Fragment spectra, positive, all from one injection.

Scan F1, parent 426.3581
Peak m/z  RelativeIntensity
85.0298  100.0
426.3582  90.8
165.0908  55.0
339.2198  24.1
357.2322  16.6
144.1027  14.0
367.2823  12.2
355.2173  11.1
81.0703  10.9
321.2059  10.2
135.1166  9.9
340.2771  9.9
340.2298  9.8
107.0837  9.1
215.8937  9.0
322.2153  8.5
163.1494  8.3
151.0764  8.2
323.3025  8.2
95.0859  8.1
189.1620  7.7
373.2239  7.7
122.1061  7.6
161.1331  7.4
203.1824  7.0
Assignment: The ion is C25H48NO4+. Retention time: 5.6 min.

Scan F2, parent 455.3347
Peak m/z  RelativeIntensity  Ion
455.3345  100.0  C24H48NaO6+ precursor
115.0367  14.5  C3H8NaO3+
285.2450  7.0  C17H33O3+
165.0910  6.9  C10H13O2+
395.2556  4.9
121.1032  3.6
189.1609  2.9
123.1157  2.8
Assignment: Tentative composition C24H48NaO6+. Retention time: 5.6 min.
Structure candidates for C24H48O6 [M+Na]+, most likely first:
  16% Octadecyl D-glucoside, CCCCCCCCCCCCCCCCCCOC1OC(CO)C(O)C(O)C1O
  7% 2-(hydroxymethyl)-6-(16-methylheptadecoxy)oxane-3,4,5-triol, CC(C)CCCCCCCCCCCCCCCOC1OC(CO)C(O)C(O)C1O
  77% none of these

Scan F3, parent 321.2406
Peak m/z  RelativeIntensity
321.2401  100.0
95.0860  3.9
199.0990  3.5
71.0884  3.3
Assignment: Tentative composition C18H34NaO3+. Retention time: 5.7 min.

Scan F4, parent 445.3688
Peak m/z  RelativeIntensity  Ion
165.0920  100.0  C10H13O2+
443.3367  12.1
166.0945  12.0
197.0828  6.8
137.0975  4.6  C9H13O+
137.1335  3.8
109.1030  3.3
151.0794  2.9
189.0923  2.6
205.1234  2.6
95.0884  2.4
237.1156  2.4
110.1063  2.2
147.1181  2.2
231.1062  2.1
137.0596  2.0
Assignment: Likely formula C29H48O3 ([M+H]+, ion C29H49O3+). Class: Prenol lipids. A better scan would help confirm this. Retention time: 5.8 min.
Structure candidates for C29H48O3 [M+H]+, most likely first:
  7% Cc1c(C)c2c(c(C)c1O)CCC(C)(CCCC(C)CCCC(C)CCCC(C)C=O)O2 (in silico)
  4% Cc1c(C)c2c(c(C)c1O)CC(=O)C(C)(CCCC(C)CCCC(C)CCCC(C)C)O2
  3% Cc1c(C)c2c(c(C)c1O)CCC(C)(CCCC(C)CCCC(C)CCCC1(C)CO1)O2 (in silico)
  86% none of these

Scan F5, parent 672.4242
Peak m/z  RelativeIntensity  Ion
220.0390  100.0  C7H11NO5P+
286.0694  28.4  C8H17NO8P+
268.0587  27.2  C8H15NO7P+
304.0784  20.6
369.3524  12.9  C27H45+
221.0417  9.6
250.0472  8.4
161.1324  6.0
370.3578  5.9
188.0906  5.7
122.0635  4.9
269.0589  4.0
148.1217  3.8
149.1353  3.7
203.1048  3.7
142.0268  3.4
123.1181  3.4
152.0726  3.4
215.1813  3.3
351.1518  3.3
233.2272  3.2
219.2086  3.1
259.2440  3.0
147.1171  2.8
175.1500  2.6
159.0457  2.5
Assignment: Tentative composition C35H63NO9P+. Retention time: 5.8 min.

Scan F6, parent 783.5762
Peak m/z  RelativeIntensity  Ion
355.2653  100.0  C24H35O2+
356.2672  27.6
357.2803  24.1  C24H37O2+
337.2560  7.3  C24H33O+
358.2856  5.7
247.1699  4.3  C16H23O2+
373.2757  3.5
747.5491  3.3
213.1641  3.1
339.2653  3.1
729.5429  3.0
195.1381  2.9
730.5393  2.6
97.1035  2.4
472.3380  2.4
338.2615  2.3
319.2361  2.1
Assignment: Tentatively CC(CCC(=O)O)C1CCC2C3C(O)CC4CC(OC(=O)CCC(C)C5CCC6C7C(O)CC8CC(O)CCC8(C)C7CC(O)C56C)CCC4(C)C3CCC12C or a related isomer (C48H78O8, [M+H]+). Retention time: 5.9 min.
Structure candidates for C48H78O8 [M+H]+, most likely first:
  25% CC(CCC(=O)O)C1CCC2C3C(O)CC4CC(OC(=O)CCC(C)C5CCC6C7C(O)CC8CC(O)CCC8(C)C7CC(O)C56C)CCC4(C)C3CCC12C
  12% CC(CCC(=O)OC1CCC2(C)C(C1)CC(O)C1C2CC(O)C2(C)C(C(C)CCC(=O)O)CCC12)C1CCC2C3CCC4CC(O)CCC4(C)C3CC(O)C12C
  7% CC(CCC(=O)OC1CCC2(C)C(C1)CC(O)C1C2CC(O)C2(C)C(C(C)CCC(=O)O)CCC12)C1CCC2C3C(O)CC4CC(O)CCC4(C)C3CCC12C
  56% none of these

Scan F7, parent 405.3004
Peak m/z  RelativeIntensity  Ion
151.0761  100.0  C9H11O2+
191.1073  12.5  C12H15O2+
152.0798  10.5
123.0821  6.9  C8H11O+
150.0674  3.0
205.1256  2.7
177.0928  2.1
Assignment: [M+H]+ of C25H40O4; probably 11'-Carboxy-gamma-chromanol, Cc1c(O)cc2c(c1C)OC(C)(CCCC(C)CCCC(C)CCC(=O)O)CC2 or a near isomer. Class: Prenol lipids. Retention time: 6.0 min.
Structure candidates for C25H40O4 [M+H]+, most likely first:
  71% 11'-Carboxy-gamma-chromanol, Cc1c(O)cc2c(c1C)OC(C)(CCCC(C)CCCC(C)CCC(=O)O)CC2
  29% none of these

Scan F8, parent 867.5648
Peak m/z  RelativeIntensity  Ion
867.5646  100.0  C49H80NaO11+ precursor
255.2320  3.0  C16H31O2+
461.2193  1.7
593.2789  1.6
Assignment: Tentative composition C49H80NaO11+. This ion alone may not settle the call. Retention time: 6.0 min.

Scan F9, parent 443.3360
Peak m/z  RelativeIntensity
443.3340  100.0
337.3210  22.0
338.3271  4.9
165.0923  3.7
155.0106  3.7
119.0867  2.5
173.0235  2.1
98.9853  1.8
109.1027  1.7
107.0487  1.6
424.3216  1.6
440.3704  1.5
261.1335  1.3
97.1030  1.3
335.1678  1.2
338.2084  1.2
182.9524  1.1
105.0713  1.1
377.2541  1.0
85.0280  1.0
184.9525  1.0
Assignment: Low-mass fragments fit 119.0867 C9H11+, 109.1027 C8H13+. Retention time: 6.0 min.

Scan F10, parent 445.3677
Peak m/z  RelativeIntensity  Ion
165.0920  100.0  C10H13O2+
443.3369  18.5
166.0940  12.7
203.1069  12.4  C13H15O2+
136.0759  10.5
165.0546  8.9  C9H9O3+
151.0762  8.3  C9H11O2+
177.0949  6.5
137.0962  5.2  C9H13O+
182.0824  5.0
149.0980  4.8
357.2747  4.5
189.0946  4.5
427.3566  3.4
133.1019  3.3
191.1093  3.1
204.1107  2.9
69.0712  2.8
358.2812  2.7
231.1406  2.4
109.1010  2.4
147.1181  2.3
221.1166  2.1
Assignment: Likely formula C29H48O3 ([M+H]+, ion C29H49O3+). Class: Prenol lipids. Retention time: 6.2 min.
Structure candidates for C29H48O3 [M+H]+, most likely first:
  8% Cc1c(C)c2c(c(C)c1O)CCC(C)(CCCC(C)CCCC(C)CCCC(C)C=O)O2 (in silico)
  4% Cc1c(C)c2c(c(C)c1O)CC(=O)C(C)(CCCC(C)CCCC(C)CCCC(C)C)O2
  4% Cc1c(C)c2c(c(C)c1O)CCC(C)(CCCC(C)CCCC(C)CCCC1(C)CO1)O2 (in silico)
  84% none of these

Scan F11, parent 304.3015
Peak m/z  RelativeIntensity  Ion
304.3013  100.0
80.0501  19.9  C5H6N+
180.1034  12.1
184.8862  5.3
302.2978  4.7
145.1020  4.5  C11H13+
Assignment: Tentative composition C21H38N+. Class: Pyridines and derivatives. Retention time: 6.2 min.

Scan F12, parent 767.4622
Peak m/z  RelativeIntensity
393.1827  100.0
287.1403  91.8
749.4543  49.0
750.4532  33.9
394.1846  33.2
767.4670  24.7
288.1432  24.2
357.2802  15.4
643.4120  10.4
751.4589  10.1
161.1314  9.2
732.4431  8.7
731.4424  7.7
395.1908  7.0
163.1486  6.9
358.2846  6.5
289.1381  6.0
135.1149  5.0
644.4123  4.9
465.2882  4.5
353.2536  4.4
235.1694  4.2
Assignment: Mass differences fit H2O to 749.4543. Low-mass fragments fit 163.1486 C12H19+. Retention time: 6.2 min.

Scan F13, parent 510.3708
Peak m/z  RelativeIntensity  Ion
369.3506  100.0
142.0269  68.1  C2H9NO4P+
147.1169  42.9  C11H15+
161.1323  34.9
370.3539  24.9
175.1493  23.4  C13H19+
109.1025  21.2  C8H13+
135.1174  20.8  C10H15+
507.2715  20.7
123.1173  18.3  C9H15+
149.1336  14.9  C11H17+
237.2218  13.5  C16H29O+
243.2128  13.4  C18H27+
215.1813  13.1  C16H23+
133.0984  11.4
187.1480  11.2
259.2440  11.1  C19H31+
111.1181  10.8  C8H15+
203.1791  10.7
121.1010  10.5  C9H13+
257.2306  10.4
95.0885  10.1
219.2138  9.8
337.2758  9.4
159.1194  9.1
233.2301  7.2
177.1657  6.9  C13H21+
189.1674  6.7
Assignment: [M+H]+ of C29H52NO4P; best candidate, uncertain: CC(C)CCCC(C)C1CCC2C3CC=C4CC(OP(=O)(O)OCCN)CCC4(C)C3CCC12C. Class: Steroids and steroid derivatives. Retention time: 6.3 min.
Structure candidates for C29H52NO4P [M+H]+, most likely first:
  56% CC(C)CCCC(C)C1CCC2C3CC=C4CC(OP(=O)(O)OCCN)CCC4(C)C3CCC12C
  4% CC(C)CCCC(C)C1CCC2C3CC=C4CC(NCCOP(=O)(O)O)CCC4(C)C3CCC12C (in silico)
  40% none of these

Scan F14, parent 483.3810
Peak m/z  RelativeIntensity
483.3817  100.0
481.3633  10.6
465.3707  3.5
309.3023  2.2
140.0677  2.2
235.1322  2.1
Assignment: Tentative composition C30H52NaO3+. A better scan would help confirm this. Retention time: 6.6 min.

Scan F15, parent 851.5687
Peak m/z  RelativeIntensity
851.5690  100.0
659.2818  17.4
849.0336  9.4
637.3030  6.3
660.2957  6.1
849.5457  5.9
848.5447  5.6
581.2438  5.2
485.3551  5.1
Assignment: Tentative composition C49H80NaO10+. This ion alone may not settle the call. Retention time: 6.8 min.

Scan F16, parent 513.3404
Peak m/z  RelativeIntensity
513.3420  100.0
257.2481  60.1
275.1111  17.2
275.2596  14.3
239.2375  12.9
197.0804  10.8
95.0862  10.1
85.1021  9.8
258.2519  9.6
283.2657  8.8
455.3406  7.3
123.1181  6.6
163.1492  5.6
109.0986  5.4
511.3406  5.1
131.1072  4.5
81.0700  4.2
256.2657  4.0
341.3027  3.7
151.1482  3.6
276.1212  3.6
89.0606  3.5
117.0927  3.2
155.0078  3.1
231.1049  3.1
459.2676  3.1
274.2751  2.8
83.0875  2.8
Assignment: Ranked ion formulas (unconfirmed): C26H50NaO8+ (84% of fragment height). Low-mass fragments fit 163.1492 C12H19+, 151.1482 C11H19+, 123.1181 C9H15+, 95.0862 C7H11+, 89.0606 C4H9O2+, 85.1021 C6H13+, 81.0700 C6H9+. Retention time: 6.9 min.

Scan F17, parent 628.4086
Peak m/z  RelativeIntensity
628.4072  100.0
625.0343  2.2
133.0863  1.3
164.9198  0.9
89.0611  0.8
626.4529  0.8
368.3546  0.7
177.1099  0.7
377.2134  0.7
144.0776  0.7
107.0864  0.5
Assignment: Low-mass fragments fit 144.0776 C5H10N3O2+, 107.0864 C8H11+. Retention time: 7.0 min.

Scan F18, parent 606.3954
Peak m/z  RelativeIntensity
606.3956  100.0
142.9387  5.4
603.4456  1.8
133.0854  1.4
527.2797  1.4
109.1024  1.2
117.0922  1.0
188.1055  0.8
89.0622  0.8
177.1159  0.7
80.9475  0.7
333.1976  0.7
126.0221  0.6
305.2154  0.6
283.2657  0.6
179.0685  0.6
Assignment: Low-mass fragments fit 117.0922 C6H13O2+, 109.1024 C8H13+. Retention time: 7.0 min.

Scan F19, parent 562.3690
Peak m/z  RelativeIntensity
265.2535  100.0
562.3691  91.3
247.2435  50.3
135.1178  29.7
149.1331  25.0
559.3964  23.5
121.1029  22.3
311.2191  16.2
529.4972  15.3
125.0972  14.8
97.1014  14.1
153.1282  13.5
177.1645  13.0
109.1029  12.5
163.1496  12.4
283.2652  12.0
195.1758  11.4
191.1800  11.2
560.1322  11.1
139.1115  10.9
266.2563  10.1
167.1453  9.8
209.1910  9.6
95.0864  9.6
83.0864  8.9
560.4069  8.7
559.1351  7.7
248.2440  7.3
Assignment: Low-mass fragments fit 163.1496 C12H19+, 149.1331 C11H17+, 135.1178 C10H15+, 125.0972 C8H13O+, 97.1014 C7H13+, 95.0864 C7H11+, 83.0864 C6H11+. Retention time: 7.0 min.
